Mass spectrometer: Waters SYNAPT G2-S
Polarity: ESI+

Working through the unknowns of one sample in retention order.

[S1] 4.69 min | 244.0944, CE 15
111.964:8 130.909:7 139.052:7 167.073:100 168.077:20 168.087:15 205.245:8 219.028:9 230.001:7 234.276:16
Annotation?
Tentative composition C12H15NNaO3+.

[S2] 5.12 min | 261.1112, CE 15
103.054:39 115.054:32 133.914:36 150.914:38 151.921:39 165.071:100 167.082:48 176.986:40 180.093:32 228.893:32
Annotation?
Neutral losses: C6H10O4 to 115.054. Small ions: 103.054 C8H7+. No confident formula. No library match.

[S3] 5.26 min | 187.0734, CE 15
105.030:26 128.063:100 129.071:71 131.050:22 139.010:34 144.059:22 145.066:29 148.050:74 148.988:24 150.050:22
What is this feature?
Tentative composition C10H12NaO2+. Another ion of the same compound would help confirm this.
Fragment ions: m/z 129.071 C10H9+ (H3NaO2 lost); m/z 131.050 C9H7O+ (CH5NaO lost); m/z 145.066 C10H9O+ (H3NaO lost)
